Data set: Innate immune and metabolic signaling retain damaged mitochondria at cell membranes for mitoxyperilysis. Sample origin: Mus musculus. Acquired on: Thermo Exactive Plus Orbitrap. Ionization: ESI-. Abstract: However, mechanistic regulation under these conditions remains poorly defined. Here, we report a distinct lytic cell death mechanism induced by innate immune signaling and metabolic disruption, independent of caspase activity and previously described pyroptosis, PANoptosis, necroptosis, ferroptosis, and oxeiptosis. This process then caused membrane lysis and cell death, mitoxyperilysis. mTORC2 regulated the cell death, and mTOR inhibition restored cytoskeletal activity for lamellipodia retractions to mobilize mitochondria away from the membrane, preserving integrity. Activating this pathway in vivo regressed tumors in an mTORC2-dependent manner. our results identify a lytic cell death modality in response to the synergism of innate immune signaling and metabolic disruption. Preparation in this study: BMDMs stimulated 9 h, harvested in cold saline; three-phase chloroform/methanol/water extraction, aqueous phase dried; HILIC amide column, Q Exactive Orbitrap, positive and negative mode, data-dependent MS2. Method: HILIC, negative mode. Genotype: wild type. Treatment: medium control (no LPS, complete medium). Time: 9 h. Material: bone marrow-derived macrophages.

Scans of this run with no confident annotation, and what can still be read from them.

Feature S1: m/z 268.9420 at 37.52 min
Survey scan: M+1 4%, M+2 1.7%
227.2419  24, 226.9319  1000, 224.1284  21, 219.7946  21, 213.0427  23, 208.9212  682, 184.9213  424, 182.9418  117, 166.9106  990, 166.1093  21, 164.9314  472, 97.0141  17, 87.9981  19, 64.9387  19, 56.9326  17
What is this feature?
Likely inorganic or metal-containing ion.

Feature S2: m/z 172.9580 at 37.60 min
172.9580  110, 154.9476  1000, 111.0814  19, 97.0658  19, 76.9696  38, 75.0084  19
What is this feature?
Likely inorganic or metal-containing ion.

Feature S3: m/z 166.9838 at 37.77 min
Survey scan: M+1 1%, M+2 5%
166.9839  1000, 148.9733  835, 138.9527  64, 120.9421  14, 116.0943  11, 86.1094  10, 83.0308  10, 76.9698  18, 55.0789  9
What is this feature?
Reads as iron adduct ion (FeC3H11O2S-).

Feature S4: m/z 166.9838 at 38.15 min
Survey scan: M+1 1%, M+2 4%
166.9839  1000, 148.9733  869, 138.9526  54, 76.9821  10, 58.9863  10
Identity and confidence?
Likely inorganic or metal-containing ion.

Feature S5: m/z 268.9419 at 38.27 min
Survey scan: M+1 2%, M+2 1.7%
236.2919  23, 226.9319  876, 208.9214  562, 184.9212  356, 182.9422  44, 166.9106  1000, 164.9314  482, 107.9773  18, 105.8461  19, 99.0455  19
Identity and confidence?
Likely inorganic or metal-containing ion.

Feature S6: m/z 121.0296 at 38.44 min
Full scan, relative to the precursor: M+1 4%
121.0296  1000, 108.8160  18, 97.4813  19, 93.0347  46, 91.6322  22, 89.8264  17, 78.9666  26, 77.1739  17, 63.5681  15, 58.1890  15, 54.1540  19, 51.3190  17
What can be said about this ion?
C7H5O2-; most likely C7H6O2 as [M-H]-. No structure assigned.

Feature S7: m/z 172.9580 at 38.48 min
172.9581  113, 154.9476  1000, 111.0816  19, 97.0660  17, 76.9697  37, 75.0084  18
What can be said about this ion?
Likely inorganic or metal-containing ion.

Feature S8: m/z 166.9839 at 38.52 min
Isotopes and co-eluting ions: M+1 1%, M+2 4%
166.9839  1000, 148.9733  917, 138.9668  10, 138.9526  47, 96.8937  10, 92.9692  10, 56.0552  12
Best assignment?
Reads as iron adduct ion (FeC3H11O2S-). This scan alone may not settle the call.

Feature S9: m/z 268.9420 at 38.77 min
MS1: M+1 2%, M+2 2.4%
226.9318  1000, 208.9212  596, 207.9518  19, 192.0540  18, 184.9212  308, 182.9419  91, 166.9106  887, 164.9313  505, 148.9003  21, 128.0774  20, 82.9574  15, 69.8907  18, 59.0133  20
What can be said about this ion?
Likely inorganic or metal-containing ion.

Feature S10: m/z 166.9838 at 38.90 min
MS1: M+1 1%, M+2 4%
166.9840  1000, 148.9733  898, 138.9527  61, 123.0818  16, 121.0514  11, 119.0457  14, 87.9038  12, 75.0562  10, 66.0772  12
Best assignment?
Likely inorganic or metal-containing ion. This scan alone may not settle the call.

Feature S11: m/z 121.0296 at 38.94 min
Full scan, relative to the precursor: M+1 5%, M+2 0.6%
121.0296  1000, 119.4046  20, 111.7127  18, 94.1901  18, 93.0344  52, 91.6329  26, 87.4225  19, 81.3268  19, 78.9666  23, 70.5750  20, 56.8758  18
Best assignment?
C7H5O2-; most likely C7H6O2 as [M-H]-. No structure assigned.

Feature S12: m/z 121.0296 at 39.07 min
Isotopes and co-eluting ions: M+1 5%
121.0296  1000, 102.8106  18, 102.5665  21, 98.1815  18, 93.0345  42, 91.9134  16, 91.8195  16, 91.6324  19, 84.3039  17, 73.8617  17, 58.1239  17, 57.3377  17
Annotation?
Ion formula C7H5O2-; adduct and structure open. This scan alone may not settle the call.

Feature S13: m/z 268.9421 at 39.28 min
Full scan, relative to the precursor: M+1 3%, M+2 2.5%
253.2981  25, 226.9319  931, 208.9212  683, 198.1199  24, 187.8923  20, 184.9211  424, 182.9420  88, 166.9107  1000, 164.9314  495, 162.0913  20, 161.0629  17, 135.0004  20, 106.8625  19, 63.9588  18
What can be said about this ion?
Likely inorganic or metal-containing ion.

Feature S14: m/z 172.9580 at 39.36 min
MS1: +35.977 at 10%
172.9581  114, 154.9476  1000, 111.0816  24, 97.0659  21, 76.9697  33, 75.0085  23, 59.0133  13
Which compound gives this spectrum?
Likely inorganic or metal-containing ion.

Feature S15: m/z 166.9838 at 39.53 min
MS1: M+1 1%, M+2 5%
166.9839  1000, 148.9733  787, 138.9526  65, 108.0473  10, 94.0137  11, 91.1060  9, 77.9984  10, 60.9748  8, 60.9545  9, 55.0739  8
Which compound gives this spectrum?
Likely inorganic or metal-containing ion. This scan alone may not settle the call.

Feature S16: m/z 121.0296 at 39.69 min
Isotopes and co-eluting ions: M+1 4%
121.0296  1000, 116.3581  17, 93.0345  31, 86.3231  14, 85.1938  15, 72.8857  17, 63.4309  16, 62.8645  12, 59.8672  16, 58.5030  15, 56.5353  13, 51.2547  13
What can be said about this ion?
Ion formula C7H5O2-; adduct and structure open. This scan alone may not settle the call.

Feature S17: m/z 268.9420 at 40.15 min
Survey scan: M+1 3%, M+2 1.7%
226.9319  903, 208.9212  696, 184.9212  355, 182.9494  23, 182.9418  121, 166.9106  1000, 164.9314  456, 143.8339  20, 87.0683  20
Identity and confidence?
Likely inorganic or metal-containing ion.

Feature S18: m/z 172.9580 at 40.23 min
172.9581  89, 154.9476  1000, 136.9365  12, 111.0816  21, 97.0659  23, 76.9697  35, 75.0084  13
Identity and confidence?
Likely inorganic or metal-containing ion. This scan alone may not settle the call.

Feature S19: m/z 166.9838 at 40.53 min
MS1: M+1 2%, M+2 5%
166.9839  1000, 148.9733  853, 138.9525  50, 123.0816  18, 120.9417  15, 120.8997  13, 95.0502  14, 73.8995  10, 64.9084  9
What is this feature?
Reads as iron adduct ion (FeC3H11O2S-).
